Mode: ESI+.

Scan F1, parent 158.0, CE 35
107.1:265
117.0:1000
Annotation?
Reads as inorganic or metal-containing ion. This scan alone may not settle the call. Eluted at 29.9 min.

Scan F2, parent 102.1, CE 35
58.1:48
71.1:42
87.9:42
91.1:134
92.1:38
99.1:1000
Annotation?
Best ion formula, uncertain: C5H12NO+. Eluted at 30.2 min.

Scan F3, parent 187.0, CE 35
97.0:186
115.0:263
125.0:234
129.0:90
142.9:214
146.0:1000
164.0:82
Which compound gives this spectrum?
Reads as inorganic or metal-containing ion. Eluted at 30.3 min.

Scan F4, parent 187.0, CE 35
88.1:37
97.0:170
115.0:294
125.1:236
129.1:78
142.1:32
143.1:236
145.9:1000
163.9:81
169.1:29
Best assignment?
Reads as inorganic or metal-containing ion. This scan alone may not settle the call. Eluted at 30.0 min.

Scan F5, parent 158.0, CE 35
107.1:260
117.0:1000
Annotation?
Reads as inorganic or metal-containing ion. This scan alone may not settle the call. Eluted at 29.9 min.

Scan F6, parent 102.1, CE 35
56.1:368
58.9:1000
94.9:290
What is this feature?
Composition C5H12NO+; not identified further. This scan alone may not settle the call. Eluted at 30.0 min.

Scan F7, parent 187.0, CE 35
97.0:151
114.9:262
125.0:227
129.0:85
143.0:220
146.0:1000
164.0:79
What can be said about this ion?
Reads as inorganic or metal-containing ion. This scan alone may not settle the call. Eluted at 29.9 min.

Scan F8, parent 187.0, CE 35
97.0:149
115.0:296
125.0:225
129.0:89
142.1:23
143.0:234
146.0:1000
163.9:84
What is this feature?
Reads as inorganic or metal-containing ion. This scan alone may not settle the call. Eluted at 29.9 min.

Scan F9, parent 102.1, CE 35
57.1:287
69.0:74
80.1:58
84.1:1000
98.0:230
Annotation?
Best ion formula, uncertain: C5H12NO+. This scan alone may not settle the call. Eluted at 30.1 min.

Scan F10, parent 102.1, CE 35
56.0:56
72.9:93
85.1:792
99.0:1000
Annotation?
Composition C5H12NO+; not identified further. This scan alone may not settle the call. Eluted at 30.0 min.

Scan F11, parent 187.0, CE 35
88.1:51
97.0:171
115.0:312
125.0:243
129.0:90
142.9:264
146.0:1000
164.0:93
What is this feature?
Reads as inorganic or metal-containing ion. This scan alone may not settle the call. Eluted at 30.3 min.

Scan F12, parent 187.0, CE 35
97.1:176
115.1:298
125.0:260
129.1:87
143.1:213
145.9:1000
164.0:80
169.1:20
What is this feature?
Reads as inorganic or metal-containing ion. This scan alone may not settle the call. Eluted at 30.2 min.

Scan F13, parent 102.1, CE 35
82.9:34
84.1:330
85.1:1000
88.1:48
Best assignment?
Composition C5H12NO+; not identified further. This scan alone may not settle the call. Eluted at 30.1 min.

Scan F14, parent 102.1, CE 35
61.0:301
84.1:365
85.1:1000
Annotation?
Best ion formula, uncertain: C5H12NO+. Eluted at 30.3 min.

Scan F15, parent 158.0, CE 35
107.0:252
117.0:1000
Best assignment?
Reads as inorganic or metal-containing ion. This scan alone may not settle the call. Eluted at 30.0 min.

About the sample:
Listed for the study as a whole: Physcomitrium patens, blank sample
Instrument: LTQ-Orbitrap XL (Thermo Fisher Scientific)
This injection: organism: Physcomitrium patens; strain: Gransden; tissue: gametophore; treatment: 18O treatment
Data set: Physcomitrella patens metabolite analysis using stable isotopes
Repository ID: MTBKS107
